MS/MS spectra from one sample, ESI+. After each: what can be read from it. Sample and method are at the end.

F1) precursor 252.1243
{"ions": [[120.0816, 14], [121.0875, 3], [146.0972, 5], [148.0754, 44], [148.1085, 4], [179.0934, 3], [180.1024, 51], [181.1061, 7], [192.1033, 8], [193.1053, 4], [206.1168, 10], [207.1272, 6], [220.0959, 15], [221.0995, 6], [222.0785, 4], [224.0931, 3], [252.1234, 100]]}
Losses from the precursor: C2H4O2 to 192.1033, C5H8O4 to 120.0816. Small ions: 148.1085 C5H14N3O2+, 146.0972 C10H12N+, 120.0816 C8H10N+. Retention time: 105 s.

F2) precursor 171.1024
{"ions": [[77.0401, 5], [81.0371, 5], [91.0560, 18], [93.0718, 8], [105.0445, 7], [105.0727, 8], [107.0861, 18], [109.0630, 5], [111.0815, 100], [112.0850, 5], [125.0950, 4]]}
Formula candidates: C9H15O3+ (score 0.59, explains 38%). Assuming C9H15O3+: assigned ions: 111.0815 C7H11O+, 107.0861 C8H11+. Losses from the precursor: C2H4O2 to 111.0815, CH2O2 + H2O to 107.0861. Retention time: 128 s.

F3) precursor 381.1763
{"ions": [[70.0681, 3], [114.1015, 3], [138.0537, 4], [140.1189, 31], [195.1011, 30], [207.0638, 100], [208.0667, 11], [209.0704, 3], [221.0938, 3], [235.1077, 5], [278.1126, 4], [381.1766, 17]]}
Ion formula probably C16H29O10+. This ion alone may not settle the call. Retention time: 141 s.

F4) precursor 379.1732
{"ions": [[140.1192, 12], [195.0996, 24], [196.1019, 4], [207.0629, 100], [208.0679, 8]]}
No confident match or formula. Retention time: 143 s.

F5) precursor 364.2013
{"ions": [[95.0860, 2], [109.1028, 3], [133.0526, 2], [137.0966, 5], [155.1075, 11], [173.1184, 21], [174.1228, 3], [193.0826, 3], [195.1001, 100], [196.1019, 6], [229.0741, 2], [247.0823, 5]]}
Small ions: 173.1184 C9H17O3+, 155.1075 C9H15O2+. Retention time: 156 s.

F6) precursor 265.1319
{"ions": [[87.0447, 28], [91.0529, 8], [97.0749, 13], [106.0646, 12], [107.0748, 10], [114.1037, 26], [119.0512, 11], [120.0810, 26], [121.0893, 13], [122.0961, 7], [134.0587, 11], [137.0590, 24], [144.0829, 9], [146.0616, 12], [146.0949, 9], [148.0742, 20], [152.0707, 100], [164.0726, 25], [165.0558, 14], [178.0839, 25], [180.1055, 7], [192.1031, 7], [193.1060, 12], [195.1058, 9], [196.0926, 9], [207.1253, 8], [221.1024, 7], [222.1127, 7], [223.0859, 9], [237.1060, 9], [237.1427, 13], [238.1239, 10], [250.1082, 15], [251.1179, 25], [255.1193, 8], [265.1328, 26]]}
Small ions: 120.0810 C8H10N+, 87.0447 C4H7O2+. Retention time: 182 s.

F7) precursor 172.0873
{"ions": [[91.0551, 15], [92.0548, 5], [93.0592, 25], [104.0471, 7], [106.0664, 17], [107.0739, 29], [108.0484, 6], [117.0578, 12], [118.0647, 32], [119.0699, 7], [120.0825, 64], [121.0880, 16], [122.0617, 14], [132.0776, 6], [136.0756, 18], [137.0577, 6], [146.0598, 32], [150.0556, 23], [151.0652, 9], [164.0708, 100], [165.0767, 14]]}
Small ions: 106.0664 C7H8N+, 91.0551 C7H7+. Retention time: 189 s.

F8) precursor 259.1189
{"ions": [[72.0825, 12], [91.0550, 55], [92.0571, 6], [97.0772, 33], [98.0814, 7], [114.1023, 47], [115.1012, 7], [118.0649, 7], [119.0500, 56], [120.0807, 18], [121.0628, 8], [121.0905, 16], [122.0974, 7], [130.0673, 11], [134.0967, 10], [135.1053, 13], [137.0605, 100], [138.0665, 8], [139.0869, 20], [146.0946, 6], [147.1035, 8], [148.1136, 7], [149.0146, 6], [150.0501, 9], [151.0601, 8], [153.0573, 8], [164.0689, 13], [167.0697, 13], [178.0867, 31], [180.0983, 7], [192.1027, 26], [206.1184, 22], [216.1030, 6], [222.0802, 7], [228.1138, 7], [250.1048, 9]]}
Formula candidates: C13H15N4O2+ (score 0.13, explains 68%). Small ions: 148.1136 C10H14N+, 134.0967 C9H12N+, 122.0974 C8H12N+, 120.0807 C8H10N+, 97.0772 C5H9N2+, 91.0550 C7H7+. Retention time: 192 s.

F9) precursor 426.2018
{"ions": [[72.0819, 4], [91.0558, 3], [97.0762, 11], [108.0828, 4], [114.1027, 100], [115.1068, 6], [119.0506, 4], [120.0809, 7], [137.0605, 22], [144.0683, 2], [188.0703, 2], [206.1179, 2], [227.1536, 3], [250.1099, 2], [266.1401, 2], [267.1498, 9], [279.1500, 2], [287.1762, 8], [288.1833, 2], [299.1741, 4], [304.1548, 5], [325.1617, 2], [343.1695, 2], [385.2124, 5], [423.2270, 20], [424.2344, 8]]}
Small ions: 120.0809 C8H10N+, 114.1027 C5H12N3+, 97.0762 C5H9N2+. Retention time: 196 s.

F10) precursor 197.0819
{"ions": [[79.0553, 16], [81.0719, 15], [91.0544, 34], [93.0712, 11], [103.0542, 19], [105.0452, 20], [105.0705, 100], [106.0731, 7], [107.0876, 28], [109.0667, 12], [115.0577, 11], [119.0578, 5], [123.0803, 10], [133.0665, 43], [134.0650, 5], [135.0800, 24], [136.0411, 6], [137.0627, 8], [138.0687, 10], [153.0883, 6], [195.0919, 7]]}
Likely formula C10H12O4 ([M+H]+, ion C10H13O4+). A better scan would help confirm this. Confidence 0.86. Retention time: 201 s.
Annotated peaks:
  79.0553 C6H7+ loss of C4H6O4
  91.0544 C7H7+ loss of C3H6O4
  93.0712 C7H9+ loss of C3H4O4
  103.0542 C8H7+ loss of C2H6O4
  105.0705 C8H9+ loss of C2H4O4
  123.0803 C8H11O+ loss of C2H2O3
  133.0665 C9H9O+ loss of CH2O2 + H2O

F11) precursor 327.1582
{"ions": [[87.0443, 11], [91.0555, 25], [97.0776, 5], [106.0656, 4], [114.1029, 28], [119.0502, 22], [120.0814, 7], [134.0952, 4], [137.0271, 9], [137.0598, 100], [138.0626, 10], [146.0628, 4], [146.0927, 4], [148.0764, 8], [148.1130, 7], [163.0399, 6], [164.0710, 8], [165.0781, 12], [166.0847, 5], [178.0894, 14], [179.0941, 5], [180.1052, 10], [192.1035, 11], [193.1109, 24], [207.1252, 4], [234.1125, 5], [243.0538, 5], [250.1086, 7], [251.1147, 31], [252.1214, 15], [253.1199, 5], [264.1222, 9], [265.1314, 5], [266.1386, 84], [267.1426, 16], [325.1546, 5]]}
Small ions: 148.1130 C10H14N+, 120.0814 C8H10N+, 114.1029 C5H12N3+, 91.0555 C7H7+, 87.0443 C4H7O2+. Retention time: 203 s.

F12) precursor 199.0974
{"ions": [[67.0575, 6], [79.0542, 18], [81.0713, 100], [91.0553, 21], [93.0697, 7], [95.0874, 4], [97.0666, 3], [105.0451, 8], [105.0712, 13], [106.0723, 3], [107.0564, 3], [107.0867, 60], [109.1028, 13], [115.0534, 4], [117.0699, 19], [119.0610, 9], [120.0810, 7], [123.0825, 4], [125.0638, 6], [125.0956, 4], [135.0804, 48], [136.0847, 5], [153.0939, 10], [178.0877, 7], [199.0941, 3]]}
Ion formula probably C10H15O4+. This ion alone may not settle the call. Confidence 0.68. Retention time: 204 s.
Annotated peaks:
  79.0542 C6H7+ loss of C4H8O4
  81.0713 C6H9+ loss of C4H6O4
  91.0553 C7H7+ loss of C3H8O4
  93.0697 C7H9+ loss of C3H6O4
  105.0712 C8H9+ loss of C2H6O4
  107.0867 C8H11+ loss of C2H4O4
  109.1028 C8H13+ loss of C2H2O4
  117.0699 C9H9+ loss of CH6O4
  135.0804 C9H11O+ loss of CH2O2 + H2O

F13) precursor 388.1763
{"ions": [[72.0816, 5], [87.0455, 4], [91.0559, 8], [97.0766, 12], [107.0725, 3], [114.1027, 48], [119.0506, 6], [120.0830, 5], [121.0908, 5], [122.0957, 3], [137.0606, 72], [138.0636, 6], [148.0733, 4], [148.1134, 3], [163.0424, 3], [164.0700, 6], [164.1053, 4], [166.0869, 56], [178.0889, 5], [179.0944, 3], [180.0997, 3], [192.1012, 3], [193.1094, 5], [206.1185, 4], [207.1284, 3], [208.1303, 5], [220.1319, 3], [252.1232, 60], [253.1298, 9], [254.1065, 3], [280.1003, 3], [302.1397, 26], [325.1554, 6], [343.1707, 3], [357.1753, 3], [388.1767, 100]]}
Small ions: 114.1027 C5H12N3+, 97.0766 C5H9N2+, 72.0816 C4H10N+. Retention time: 209 s.

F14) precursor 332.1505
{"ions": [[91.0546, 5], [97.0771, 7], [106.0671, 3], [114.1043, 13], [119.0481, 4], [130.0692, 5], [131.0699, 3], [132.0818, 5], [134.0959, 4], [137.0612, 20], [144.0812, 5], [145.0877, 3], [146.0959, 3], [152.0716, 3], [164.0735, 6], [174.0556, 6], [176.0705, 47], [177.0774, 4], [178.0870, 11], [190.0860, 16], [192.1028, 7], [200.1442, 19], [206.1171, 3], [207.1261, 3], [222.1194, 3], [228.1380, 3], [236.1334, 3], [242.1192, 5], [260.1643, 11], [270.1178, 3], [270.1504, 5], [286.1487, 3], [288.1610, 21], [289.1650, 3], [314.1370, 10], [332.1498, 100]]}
Likely formula C18H21NO5 ([M+H]+, ion C18H22NO5+). Confidence 0.72. Retention time: 211 s.
Annotated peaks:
  91.0546 C7H7+
  132.0818 C9H10N+
  144.0812 C10H10N+ loss of C8H12O5
  145.0877 C7H13O3+ loss of C11H9NO2
  152.0716 C8H10NO2+ loss of C10H12O3
  174.0556 C10H8NO2+ loss of C8H14O3
  177.0774 C7H13O5+ loss of C11H9N
  178.0870 C10H12NO2+ loss of C8H10O3
  192.1028 C11H14NO2+ loss of C7H8O3
  200.1442 C14H18N+ loss of C4H4O5
  242.1192 C15H16NO2+ loss of C3H6O3
  270.1504 C17H20NO2+ loss of CH2O3
  288.1610 C17H22NO3+ loss of CO2
  332.1498 C18H22NO5+ precursor

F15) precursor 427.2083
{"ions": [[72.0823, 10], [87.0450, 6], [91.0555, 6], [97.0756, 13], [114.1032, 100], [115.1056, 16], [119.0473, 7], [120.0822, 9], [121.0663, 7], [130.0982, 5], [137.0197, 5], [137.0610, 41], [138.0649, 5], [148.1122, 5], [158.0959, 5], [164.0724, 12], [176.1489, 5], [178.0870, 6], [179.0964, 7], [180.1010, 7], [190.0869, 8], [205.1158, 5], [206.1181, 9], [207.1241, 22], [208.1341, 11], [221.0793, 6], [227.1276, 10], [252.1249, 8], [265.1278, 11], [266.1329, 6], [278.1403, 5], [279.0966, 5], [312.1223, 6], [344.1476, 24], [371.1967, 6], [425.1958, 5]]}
Formula candidates: C19H28N6NaO4+ (score 0.31, explains 82%). Small ions: 148.1122 C10H14N+, 130.0982 C5H12N3O+, 121.0663 C8H9O+, 120.0822 C8H10N+, 114.1032 C5H12N3+, 91.0555 C7H7+, 87.0450 C4H7O2+. Retention time: 213 s.

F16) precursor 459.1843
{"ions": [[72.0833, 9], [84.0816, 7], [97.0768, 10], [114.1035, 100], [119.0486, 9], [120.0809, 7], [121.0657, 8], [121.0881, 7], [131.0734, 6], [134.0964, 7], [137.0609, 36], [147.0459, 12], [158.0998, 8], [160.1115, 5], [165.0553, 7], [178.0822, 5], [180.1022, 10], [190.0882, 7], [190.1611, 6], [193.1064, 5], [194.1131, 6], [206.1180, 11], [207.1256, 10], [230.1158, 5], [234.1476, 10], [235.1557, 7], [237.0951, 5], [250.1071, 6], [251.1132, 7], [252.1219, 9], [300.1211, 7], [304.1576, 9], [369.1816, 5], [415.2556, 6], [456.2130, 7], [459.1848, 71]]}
Ion formula probably C19H32NaO11+. A better scan would help confirm this. Retention time: 216 s.

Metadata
Source given for the study: food metagenome
Mass spectrometer: maXis
Sample: material: Olives_NFS; setting: solid material, frozen; extract: ethanol-water (19:1); method: C18 reverse phase UHPLC, ESI positive, Bruker maXis impact HD; food category: food_source_plant
Project: GFOP - Food - Beverage - Data set 1
Tags: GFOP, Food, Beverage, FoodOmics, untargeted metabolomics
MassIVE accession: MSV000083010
